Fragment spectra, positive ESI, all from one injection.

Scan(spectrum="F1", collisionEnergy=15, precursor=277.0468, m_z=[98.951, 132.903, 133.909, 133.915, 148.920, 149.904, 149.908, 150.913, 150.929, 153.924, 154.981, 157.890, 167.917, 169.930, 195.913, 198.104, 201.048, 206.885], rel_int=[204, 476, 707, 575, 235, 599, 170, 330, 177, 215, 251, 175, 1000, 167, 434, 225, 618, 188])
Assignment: Tentative composition C15H10NaO4+. Another ion of the same compound would help confirm this. Much of the strong signal is not assigned to this ion. Retention 355 s.

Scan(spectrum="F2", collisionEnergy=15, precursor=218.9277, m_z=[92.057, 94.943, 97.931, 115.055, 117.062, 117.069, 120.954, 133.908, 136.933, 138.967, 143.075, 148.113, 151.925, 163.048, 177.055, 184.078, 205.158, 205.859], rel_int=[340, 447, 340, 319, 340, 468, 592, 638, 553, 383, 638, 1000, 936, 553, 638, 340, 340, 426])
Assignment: Not annotated. Retention 318 s.

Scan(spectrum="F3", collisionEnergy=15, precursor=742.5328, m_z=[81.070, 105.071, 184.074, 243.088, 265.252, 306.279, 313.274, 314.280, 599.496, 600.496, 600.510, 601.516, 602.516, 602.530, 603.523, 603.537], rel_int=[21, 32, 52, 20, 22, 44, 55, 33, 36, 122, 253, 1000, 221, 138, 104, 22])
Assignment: Composition C41H77NO8P+; not identified further. Retention 389 s.

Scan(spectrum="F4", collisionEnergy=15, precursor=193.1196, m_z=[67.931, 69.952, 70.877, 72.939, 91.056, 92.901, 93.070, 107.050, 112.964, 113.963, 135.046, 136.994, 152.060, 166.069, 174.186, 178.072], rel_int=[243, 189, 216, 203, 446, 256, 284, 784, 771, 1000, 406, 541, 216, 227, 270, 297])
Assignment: No annotation. Retention 386 s.

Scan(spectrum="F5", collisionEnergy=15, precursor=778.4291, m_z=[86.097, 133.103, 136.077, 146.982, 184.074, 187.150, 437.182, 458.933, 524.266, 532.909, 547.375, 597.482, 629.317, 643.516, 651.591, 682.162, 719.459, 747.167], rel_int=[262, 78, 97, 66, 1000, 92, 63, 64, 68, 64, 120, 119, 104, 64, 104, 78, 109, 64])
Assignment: No confident match or formula. The spectrum may be mixed. Retention 379 s.

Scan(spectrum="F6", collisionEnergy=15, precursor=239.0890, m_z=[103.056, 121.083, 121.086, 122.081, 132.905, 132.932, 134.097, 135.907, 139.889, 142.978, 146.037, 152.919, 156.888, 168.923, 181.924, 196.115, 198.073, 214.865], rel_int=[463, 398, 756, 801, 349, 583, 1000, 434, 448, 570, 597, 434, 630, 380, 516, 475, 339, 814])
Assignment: Unknown. Retention 211 s.

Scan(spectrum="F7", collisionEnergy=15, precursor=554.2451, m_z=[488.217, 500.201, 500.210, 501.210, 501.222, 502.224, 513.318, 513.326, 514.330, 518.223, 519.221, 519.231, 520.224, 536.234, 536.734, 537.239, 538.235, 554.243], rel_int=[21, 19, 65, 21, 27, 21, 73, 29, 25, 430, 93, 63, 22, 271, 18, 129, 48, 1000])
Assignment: No confident match or formula. Retention 404 s.

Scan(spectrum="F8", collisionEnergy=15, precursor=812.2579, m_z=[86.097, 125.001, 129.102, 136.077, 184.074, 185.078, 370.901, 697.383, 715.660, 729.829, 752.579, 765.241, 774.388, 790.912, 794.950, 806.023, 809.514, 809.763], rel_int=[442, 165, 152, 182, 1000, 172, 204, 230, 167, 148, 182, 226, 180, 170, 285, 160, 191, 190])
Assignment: No annotation. The spectrum may be mixed. Retention 375 s.

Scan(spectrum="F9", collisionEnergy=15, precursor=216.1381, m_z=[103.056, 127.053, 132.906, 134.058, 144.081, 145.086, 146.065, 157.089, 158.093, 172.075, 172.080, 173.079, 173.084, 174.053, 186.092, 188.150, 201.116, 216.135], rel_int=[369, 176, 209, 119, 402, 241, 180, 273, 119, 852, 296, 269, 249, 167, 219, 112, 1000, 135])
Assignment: Tentative composition C14H18NO+. Retention 338 s.

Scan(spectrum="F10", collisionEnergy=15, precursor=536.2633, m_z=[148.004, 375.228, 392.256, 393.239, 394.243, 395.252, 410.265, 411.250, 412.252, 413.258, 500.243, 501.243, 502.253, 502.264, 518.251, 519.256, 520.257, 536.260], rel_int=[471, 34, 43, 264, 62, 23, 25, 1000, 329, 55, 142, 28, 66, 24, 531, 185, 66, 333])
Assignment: Composition C26H43NNaO7S+; not identified further. Another ion of the same compound would help confirm this. Retention 408 s.

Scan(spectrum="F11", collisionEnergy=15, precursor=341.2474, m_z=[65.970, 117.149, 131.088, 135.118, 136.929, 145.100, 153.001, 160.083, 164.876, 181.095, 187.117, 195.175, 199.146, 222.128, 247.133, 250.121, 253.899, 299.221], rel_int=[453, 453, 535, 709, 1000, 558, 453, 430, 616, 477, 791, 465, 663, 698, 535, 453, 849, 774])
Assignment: Composition C23H33O2+; not identified further. This scan alone may not settle the call. Much of the strong signal is not assigned to this ion. Retention 418 s.

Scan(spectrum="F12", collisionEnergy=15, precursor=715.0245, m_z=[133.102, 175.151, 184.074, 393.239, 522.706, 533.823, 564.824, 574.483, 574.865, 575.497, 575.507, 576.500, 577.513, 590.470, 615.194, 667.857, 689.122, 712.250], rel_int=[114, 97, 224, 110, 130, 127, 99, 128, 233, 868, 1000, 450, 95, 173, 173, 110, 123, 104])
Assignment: No confident match or formula. The spectrum may be mixed. Retention 363 s.

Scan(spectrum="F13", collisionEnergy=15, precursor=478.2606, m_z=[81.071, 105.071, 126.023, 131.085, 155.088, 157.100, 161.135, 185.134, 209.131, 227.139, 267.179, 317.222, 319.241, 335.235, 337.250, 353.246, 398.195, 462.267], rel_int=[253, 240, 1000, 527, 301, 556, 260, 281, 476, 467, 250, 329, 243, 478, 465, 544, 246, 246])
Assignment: Composition C26H40NO5S+; not identified further. This scan alone may not settle the call. Retention 421 s.

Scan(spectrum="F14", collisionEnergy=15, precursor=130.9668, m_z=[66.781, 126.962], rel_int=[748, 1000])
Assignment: Likely inorganic or metal-containing ion. This scan alone may not settle the call. Estimated probability 0.78. Retention 270 s.

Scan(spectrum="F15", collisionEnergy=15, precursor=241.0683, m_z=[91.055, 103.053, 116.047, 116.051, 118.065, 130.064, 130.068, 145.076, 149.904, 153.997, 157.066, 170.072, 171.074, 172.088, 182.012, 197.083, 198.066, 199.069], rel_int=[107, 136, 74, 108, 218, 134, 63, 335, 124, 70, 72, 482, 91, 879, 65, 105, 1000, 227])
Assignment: Unknown. Retention 254 s.

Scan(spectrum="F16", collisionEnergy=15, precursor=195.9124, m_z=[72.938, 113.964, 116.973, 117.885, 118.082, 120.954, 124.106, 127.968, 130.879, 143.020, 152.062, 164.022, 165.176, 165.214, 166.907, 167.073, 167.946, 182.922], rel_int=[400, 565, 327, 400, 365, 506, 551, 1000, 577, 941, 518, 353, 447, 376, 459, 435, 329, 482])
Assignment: Likely inorganic or metal-containing ion. This scan alone may not settle the call. Estimated probability 0.77. Retention 261 s.

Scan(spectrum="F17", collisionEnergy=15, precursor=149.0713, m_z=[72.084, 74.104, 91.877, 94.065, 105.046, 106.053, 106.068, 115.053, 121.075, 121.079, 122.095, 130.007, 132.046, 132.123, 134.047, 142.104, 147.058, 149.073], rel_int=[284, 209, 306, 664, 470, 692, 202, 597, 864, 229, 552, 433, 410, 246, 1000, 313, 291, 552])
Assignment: Composition C8H9N2O+; not identified further. This scan alone may not settle the call. Retention 213 s.

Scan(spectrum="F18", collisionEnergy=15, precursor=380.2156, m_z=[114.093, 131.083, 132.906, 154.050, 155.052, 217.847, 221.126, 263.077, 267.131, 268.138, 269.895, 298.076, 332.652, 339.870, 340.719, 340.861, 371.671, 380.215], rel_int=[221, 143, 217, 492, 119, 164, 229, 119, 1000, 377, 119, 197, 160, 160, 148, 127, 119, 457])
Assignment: Tentative composition C17H31N3NaO5+. This scan alone may not settle the call. Retention 346 s.

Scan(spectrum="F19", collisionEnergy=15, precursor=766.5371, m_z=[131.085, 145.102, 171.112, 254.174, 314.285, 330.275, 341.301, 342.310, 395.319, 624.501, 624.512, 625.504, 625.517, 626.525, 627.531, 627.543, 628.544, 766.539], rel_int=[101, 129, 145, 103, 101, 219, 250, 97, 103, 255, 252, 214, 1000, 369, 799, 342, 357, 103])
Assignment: Tentative composition C43H77NO8P+. The spectrum may be mixed. Retention 367 s.

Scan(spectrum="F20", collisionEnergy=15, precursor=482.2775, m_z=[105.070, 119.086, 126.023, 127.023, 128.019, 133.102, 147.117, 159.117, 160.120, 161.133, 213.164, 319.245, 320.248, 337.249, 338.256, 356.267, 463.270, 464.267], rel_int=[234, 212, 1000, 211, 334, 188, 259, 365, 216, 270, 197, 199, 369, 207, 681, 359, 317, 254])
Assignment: Unassigned. Retention 401 s.

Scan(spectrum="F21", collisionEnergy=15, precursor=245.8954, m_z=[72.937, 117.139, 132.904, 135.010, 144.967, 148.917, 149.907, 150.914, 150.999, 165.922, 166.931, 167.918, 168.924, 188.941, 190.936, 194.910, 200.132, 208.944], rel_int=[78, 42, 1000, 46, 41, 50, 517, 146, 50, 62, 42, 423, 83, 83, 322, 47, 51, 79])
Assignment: Likely inorganic or metal-containing ion. Estimated probability 0.80. Retention 327 s.

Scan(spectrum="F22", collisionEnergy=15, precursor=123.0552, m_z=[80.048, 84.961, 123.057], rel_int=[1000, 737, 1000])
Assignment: Tentative composition C6H7N2O+. This scan alone may not settle the call. Retention 227 s.

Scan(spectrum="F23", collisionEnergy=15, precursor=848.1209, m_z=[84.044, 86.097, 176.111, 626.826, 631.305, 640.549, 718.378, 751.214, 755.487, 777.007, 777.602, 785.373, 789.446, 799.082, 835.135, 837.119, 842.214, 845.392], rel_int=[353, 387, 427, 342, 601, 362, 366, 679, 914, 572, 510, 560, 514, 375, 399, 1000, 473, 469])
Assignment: Unknown. The spectrum may be mixed. Retention 383 s.

Scan(spectrum="F24", collisionEnergy=15, precursor=764.5194, m_z=[81.069, 91.055, 93.070, 105.071, 119.085, 131.087, 184.073, 313.272, 339.286, 340.287, 341.305, 622.487, 623.501, 624.504, 625.515, 626.520, 627.526, 764.525], rel_int=[22, 31, 30, 30, 26, 31, 38, 25, 119, 23, 72, 69, 944, 500, 1000, 347, 40, 69], assignment=["", "", "", "", "", "", "", "", "", "", "C21H41O3+", "", "C39H68NaO4+", "", "", "", "", "precursor"])
Assignment: Likely the lipid PE 36:3 (C41H76NO8P, [M+Na]+). Another ion of the same compound would help confirm this. Estimated probability 0.87. Retention 391 s.

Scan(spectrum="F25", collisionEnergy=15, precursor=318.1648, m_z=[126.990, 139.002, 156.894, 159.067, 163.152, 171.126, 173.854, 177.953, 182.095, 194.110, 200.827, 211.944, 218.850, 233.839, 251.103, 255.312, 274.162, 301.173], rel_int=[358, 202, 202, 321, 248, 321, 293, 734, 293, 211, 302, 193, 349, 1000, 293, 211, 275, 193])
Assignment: No annotation. Retention 194 s.

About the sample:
Mass spectrometer: Waters SYNAPT G2-S
